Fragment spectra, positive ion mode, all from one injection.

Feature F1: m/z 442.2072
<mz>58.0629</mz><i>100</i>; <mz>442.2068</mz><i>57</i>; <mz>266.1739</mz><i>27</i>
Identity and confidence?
Best ion formula, uncertain: C21H32NO9+. A better scan would help confirm this. Some main peaks are unassigned, so the spectrum may be mixed. CE 25.

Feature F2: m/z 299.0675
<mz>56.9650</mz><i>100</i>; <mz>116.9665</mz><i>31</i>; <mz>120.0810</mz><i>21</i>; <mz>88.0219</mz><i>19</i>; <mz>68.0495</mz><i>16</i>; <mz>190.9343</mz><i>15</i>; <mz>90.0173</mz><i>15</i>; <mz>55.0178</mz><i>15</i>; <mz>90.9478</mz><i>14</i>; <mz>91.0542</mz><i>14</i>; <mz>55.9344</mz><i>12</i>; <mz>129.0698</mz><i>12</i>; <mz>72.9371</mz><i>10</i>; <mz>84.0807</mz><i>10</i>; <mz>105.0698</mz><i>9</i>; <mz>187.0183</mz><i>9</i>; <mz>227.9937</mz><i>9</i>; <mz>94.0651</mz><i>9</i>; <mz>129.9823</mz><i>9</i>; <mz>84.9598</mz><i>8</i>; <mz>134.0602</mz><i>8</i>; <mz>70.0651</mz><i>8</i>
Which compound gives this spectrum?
Best ion formula, uncertain: C10H16N2NaO5S+. Another ion of the same compound would help confirm this. Some main peaks are unassigned, so the spectrum may be mixed. CE 80.

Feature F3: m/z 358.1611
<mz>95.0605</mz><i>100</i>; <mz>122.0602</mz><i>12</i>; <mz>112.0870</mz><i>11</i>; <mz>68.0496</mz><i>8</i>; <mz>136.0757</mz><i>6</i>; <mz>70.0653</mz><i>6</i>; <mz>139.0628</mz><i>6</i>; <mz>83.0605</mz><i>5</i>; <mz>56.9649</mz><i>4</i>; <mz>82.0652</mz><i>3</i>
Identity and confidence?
Tentative formulas, best first: C15H24N3O7+ 0.67. If right, neutral C15H23N3O7, [M+H]+. Assuming C15H24N3O7+: fragment formulas: 136.0757 C8H10NO+, 122.0602 C7H8NO+, 112.0870 C5H10N3+, 95.0605 C5H7N2+, 83.0605 C4H7N2+, 70.0653 C4H8N+, 68.0496 C4H6N+. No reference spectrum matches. CE 80.

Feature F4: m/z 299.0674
<mz>227.9940</mz><i>100</i> (C6H7NNaO5S+ (loss of C4H9N)); <mz>200.9186</mz><i>40</i>; <mz>145.1014</mz><i>37</i>; <mz>56.9649</mz><i>34</i>; <mz>187.0276</mz><i>32</i>; <mz>190.9346</mz><i>23</i>; <mz>225.0067</mz><i>20</i> (C7H8NNaO4S+•); <mz>88.0215</mz><i>19</i> (C3H6NS+); <mz>246.0045</mz><i>16</i>; <mz>90.0172</mz><i>16</i>; <mz>169.0172</mz><i>15</i> (C4H9O5S+ (loss of C6H7N2Na)); <mz>136.0369</mz><i>15</i> (C5H7NNaO2+ (loss of C5H9NO3S)); <mz>84.9597</mz><i>15</i>; <mz>84.0807</mz><i>13</i> (C5H10N+); <mz>158.9878</mz><i>12</i>; <mz>115.0065</mz><i>12</i>; <mz>243.0175</mz><i>11</i>; <mz>86.0601</mz><i>11</i> (C4H8NO+); <mz>241.0017</mz><i>11</i> (C7H8NNaO5S+•); <mz>201.0074</mz><i>10</i>; <mz>67.0542</mz><i>10</i> (C5H7+); <mz>182.9964</mz><i>10</i>
Best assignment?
Likely formula C10H16N2O5S ([M+Na]+, ion C10H16N2NaO5S+). Another ion of the same compound would help confirm this. Confidence 0.77. CE 50.

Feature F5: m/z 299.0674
<mz>186.0196</mz><i>100</i> (C5H9NNaO3S+ (loss of C5H7NO2)); <mz>243.0178</mz><i>64</i>; <mz>136.0370</mz><i>58</i> (C5H7NNaO2+ (loss of C5H9NO3S)); <mz>145.1013</mz><i>50</i>; <mz>187.0277</mz><i>47</i>; <mz>200.9187</mz><i>44</i>; <mz>227.9938</mz><i>44</i> (C6H7NNaO5S+ (loss of C4H9N)); <mz>225.0072</mz><i>35</i> (C7H8NNaO4S+•); <mz>241.0018</mz><i>27</i> (C7H8NNaO5S+•); <mz>253.1950</mz><i>15</i>; <mz>169.0171</mz><i>15</i> (C4H9O5S+ (loss of C6H7N2Na)); <mz>182.9079</mz><i>14</i>; <mz>158.9879</mz><i>13</i>; <mz>205.0383</mz><i>12</i>; <mz>218.9294</mz><i>12</i>; <mz>88.0215</mz><i>12</i> (C3H6NS+); <mz>228.9135</mz><i>12</i>; <mz>201.0073</mz><i>12</i>; <mz>56.9648</mz><i>12</i>; <mz>155.0854</mz><i>11</i>; <mz>211.1482</mz><i>11</i>; <mz>192.9975</mz><i>11</i>
What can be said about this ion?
Likely formula C10H16N2O5S ([M+Na]+, ion C10H16N2NaO5S+). Another ion of the same compound would help confirm this. Confidence 0.77. CE 40.

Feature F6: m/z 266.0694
<mz>85.0286</mz><i>100</i> (C4H5O2+ (loss of C5H11NO4S)); <mz>145.0497</mz><i>37</i> (C6H9O4+ (loss of C3H7NO2S)); <mz>58.0653</mz><i>26</i> (C3H8N+); <mz>99.0442</mz><i>23</i> (C5H7O2+ (loss of C4H9NO4S)); <mz>88.0395</mz><i>16</i> (C3H6NO2+ (loss of C6H10O4S)); <mz>123.0555</mz><i>10</i>; <mz>144.0478</mz><i>8</i> (C6H10NOS+ (loss of C3H6O5)); <mz>57.0336</mz><i>7</i> (C3H5O+); <mz>127.0392</mz><i>6</i> (C6H7O3+ (loss of C3H9NO3S)); <mz>142.0322</mz><i>5</i> (C6H8NOS+ (loss of C3H8O5)); <mz>201.9669</mz><i>4</i>; <mz>109.0286</mz><i>4</i>; <mz>184.0427</mz><i>3</i>; <mz>81.0336</mz><i>3</i>
What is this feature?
Best ion formula, uncertain: C9H16NO6S+. Confidence 0.59. CE 40.

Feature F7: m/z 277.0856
<mz>114.0552</mz><i>100</i> (C5H8NO2+ (loss of C5H9NO3S)); <mz>164.0379</mz><i>21</i> (C5H10NO3S+ (loss of C5H7NO2)); <mz>86.0603</mz><i>7</i> (C4H8NO+ (loss of C6H9NO4S)); <mz>122.0273</mz><i>6</i> (C3H8NO2S+ (loss of C7H9NO3)); <mz>260.1034</mz><i>6</i>; <mz>216.1135</mz><i>4</i>
Annotation?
Likely formula C10H16N2O5S ([M+H]+, ion C10H17N2O5S+). Likely class: Carboxylic acids and derivatives. Confidence 0.82. CE 15.

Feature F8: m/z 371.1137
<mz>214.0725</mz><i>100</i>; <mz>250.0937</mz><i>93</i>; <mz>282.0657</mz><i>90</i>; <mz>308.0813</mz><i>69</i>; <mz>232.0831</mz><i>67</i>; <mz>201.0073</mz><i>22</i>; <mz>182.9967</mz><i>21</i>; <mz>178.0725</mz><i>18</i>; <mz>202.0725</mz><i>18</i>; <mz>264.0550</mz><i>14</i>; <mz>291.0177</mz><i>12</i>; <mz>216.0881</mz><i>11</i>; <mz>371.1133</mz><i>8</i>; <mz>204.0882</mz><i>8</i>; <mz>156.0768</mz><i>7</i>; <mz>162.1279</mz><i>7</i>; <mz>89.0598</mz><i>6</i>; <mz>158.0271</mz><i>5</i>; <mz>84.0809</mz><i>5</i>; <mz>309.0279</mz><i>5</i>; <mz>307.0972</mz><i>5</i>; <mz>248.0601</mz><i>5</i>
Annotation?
Tentative formulas, best first: C13H19N6O5S+ 0.63. If right, neutral C13H18N6O5S, [M+H]+. Assuming C13H19N6O5S+: assigned ions: 308.0813 C12H14N5O3S+, 307.0972 C12H15N6O2S+, 282.0657 C10H12N5O3S+, 264.0550 C10H10N5O2S+, 250.0937 C10H12N5O3+, 232.0831 C10H10N5O2+, 216.0881 C10H10N5O+, 214.0725 C10H8N5O+, 204.0882 C9H10N5O+, 202.0725 C9H8N5O+, 201.0073 C5H5N4O3S+, 182.9967 C5H3N4O2S+, 178.0725 C7H8N5O+, 158.0271 C6H8NO2S+, 156.0768 C6H10N3O2+, 89.0598 C4H9O2+, 84.0809 C5H10N+. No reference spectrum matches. CE 30.

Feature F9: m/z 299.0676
<mz>186.0198</mz><i>100</i> (C5H9NNaO3S+ (loss of C5H7NO2)); <mz>299.0677</mz><i>32</i> (C10H16N2NaO5S+ precursor); <mz>136.0372</mz><i>22</i> (C5H7NNaO2+ (loss of C5H9NO3S))
What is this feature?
Likely formula C10H16N2O5S ([M+Na]+, ion C10H16N2NaO5S+). Likely class: Carboxylic acids and derivatives. Another ion of the same compound would help confirm this. Confidence 0.77. CE 20.

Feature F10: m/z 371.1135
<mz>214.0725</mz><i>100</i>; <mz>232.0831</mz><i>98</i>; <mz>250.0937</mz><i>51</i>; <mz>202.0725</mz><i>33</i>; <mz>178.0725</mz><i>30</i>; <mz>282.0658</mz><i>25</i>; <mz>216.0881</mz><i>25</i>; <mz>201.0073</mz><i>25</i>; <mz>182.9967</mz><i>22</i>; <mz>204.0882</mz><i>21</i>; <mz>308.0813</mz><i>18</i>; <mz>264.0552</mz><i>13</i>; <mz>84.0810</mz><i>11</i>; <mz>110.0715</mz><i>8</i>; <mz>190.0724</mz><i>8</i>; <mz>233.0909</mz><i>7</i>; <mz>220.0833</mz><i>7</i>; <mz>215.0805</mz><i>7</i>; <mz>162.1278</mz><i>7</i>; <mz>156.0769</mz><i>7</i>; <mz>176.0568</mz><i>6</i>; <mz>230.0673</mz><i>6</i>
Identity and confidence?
Tentative formulas, best first: C13H19N6O5S+ 0.53. If right, neutral C13H18N6O5S, [M+H]+. Assuming C13H19N6O5S+: assigned ions: 308.0813 C12H14N5O3S+, 282.0658 C10H12N5O3S+, 264.0552 C10H10N5O2S+, 250.0937 C10H12N5O3+, 232.0831 C10H10N5O2+, 230.0673 C10H8N5O2+, 220.0833 C9H10N5O2+, 216.0881 C10H10N5O+, 214.0725 C10H8N5O+, 204.0882 C9H10N5O+, 202.0725 C9H8N5O+, 201.0073 C5H5N4O3S+, 190.0724 C8H8N5O+, 182.9967 C5H3N4O2S+, 178.0725 C7H8N5O+, 176.0568 C7H6N5O+, 156.0769 C6H10N3O2+, 110.0715 C5H8N3+, 84.0810 C5H10N+. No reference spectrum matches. CE 40.

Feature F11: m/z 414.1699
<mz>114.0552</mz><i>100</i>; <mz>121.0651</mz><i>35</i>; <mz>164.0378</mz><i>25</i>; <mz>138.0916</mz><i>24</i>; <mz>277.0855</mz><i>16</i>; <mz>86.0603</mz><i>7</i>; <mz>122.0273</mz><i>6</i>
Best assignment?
Tentative formulas, best first: C18H28N3O6S+ 0.71. If right, neutral C18H27N3O6S, [M+H]+. Assuming C18H28N3O6S+: peaks explained: 277.0855 C10H17N2O5S+, 164.0378 C5H10NO3S+, 138.0916 C8H12NO+, 122.0273 C3H8NO2S+, 121.0651 C8H9O+, 114.0552 C5H8NO2+, 86.0603 C4H8NO+. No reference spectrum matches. CE 25.

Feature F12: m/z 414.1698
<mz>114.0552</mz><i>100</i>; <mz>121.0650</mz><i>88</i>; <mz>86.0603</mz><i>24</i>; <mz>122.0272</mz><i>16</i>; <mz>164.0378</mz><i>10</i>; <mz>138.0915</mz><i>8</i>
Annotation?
Tentative formulas, best first: C18H28N3O6S+ 0.71. If right, neutral C18H27N3O6S, [M+H]+. Assuming C18H28N3O6S+: fragment formulas: 164.0378 C5H10NO3S+, 138.0915 C8H12NO+, 122.0272 C3H8NO2S+, 121.0650 C8H9O+, 114.0552 C5H8NO2+, 86.0603 C4H8NO+. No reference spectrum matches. CE 40.

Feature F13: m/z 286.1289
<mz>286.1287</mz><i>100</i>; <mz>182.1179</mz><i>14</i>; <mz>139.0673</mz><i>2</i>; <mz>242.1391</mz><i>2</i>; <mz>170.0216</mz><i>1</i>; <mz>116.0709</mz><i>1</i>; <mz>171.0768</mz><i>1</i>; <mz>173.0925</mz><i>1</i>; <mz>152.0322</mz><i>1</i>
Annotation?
Precursor loses CO2 to 242.1391. Tentative formulas, best first: C13H20NO6+ 0.83. Assuming C13H20NO6+: peaks explained: 242.1391 C12H20NO4+, 182.1179 C10H16NO2+, 116.0709 C5H10NO2+. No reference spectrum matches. CE 15.

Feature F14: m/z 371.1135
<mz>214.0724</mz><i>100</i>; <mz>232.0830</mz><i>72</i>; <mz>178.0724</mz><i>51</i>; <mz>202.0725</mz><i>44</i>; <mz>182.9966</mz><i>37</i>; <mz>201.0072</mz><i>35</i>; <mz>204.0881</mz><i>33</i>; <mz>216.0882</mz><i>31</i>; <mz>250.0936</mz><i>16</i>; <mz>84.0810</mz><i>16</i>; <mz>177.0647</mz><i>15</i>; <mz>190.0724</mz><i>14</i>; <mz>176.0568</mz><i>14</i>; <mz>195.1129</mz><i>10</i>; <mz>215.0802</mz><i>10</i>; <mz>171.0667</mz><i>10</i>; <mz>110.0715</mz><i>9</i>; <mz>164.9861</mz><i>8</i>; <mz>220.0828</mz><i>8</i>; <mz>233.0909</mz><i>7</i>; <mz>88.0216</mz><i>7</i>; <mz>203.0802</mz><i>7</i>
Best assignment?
By mass alone: 171.0667 C9H7N4+, 110.0715 C5H8N3+, 84.0810 C5H10N+. Possible markers: 84.0810 (lysine or pipecolate immonium). Tentative formulas, best first: C13H19N6O5S+ 0.23. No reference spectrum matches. CE 50.

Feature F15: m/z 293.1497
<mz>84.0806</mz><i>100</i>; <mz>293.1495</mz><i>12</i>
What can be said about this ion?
By mass alone: 84.0806 C5H10N+. Possible markers: 84.0806 (lysine or pipecolate immonium). Tentative formulas, best first: C15H21N2O4+ 0.65. If right, neutral C15H20N2O4, [M+H]+. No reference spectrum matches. CE 25.

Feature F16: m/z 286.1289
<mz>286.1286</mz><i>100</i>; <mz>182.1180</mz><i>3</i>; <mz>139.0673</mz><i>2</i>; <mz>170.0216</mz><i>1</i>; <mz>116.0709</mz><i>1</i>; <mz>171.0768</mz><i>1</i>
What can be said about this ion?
By mass alone: 116.0709 C5H10NO2+. No formula scored well. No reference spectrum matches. CE 10.

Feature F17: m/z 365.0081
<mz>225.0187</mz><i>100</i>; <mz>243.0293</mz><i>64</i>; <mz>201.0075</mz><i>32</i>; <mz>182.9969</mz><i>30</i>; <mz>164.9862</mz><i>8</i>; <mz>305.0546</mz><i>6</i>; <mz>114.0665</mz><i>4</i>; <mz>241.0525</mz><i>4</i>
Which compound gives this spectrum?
Reads as metal adduct ion. Confidence 0.51. CE 30.

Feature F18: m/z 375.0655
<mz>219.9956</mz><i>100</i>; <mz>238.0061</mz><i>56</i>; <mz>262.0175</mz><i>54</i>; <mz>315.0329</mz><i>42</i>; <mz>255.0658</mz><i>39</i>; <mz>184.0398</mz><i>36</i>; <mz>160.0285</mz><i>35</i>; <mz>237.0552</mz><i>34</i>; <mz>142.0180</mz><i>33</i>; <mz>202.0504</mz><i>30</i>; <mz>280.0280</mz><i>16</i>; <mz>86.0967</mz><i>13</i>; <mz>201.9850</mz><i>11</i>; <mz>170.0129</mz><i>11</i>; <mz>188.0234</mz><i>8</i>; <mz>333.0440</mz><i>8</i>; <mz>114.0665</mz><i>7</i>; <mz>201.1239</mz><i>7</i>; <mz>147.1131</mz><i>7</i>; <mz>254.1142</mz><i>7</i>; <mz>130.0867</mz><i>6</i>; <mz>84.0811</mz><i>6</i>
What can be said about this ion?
By mass alone: 147.1131 C6H15N2O2+, 130.0867 C6H12NO2+, 114.0665 C4H8N3O+, 86.0967 C5H12N+, 84.0811 C5H10N+. No formula scored well. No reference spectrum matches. CE 30.

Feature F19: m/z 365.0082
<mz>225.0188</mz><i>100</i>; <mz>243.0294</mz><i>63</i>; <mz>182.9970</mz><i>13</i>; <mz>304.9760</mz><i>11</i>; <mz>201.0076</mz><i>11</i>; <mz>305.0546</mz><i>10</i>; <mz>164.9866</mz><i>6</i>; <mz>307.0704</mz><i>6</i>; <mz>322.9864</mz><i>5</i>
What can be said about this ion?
Reads as metal adduct ion. Confidence 0.51. CE 25.

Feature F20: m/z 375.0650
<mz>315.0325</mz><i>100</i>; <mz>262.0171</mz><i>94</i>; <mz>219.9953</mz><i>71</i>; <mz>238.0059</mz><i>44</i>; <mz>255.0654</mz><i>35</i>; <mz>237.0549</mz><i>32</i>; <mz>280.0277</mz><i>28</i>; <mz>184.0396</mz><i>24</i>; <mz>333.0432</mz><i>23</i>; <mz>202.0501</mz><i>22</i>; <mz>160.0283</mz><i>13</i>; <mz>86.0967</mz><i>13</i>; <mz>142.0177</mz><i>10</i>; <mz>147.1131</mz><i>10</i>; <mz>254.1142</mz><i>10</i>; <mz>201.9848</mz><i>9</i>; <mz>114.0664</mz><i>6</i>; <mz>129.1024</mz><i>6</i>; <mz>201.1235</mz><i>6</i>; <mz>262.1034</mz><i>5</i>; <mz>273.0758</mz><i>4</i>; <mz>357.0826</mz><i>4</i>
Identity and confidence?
By mass alone: 147.1131 C6H15N2O2+, 129.1024 C6H13N2O+, 114.0664 C4H8N3O+, 86.0967 C5H12N+. No formula scored well. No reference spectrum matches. CE 25.

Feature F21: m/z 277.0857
<mz>114.0552</mz><i>100</i> (C5H8NO2+ (loss of C5H9NO3S)); <mz>164.0379</mz><i>26</i> (C5H10NO3S+ (loss of C5H7NO2)); <mz>277.0860</mz><i>18</i> (C10H17N2O5S+ precursor); <mz>260.1034</mz><i>5</i>; <mz>86.0603</mz><i>5</i> (C4H8NO+ (loss of C6H9NO4S)); <mz>122.0273</mz><i>4</i>
Annotation?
Likely formula C10H16N2O5S ([M+H]+, ion C10H17N2O5S+). Confidence 0.82. CE 10.

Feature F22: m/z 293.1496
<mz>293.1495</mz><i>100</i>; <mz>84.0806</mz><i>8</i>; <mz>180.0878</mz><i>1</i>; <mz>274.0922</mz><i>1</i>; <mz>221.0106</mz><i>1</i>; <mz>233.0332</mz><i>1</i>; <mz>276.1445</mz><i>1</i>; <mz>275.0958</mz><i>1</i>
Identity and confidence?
By mass alone: 84.0806 C5H10N+. Possible markers: 84.0806 (lysine or pipecolate immonium). Tentative formulas, best first: C15H21N2O4+ 0.15. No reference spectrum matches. CE 10.

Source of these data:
Study organism: Homo sapiens
Study: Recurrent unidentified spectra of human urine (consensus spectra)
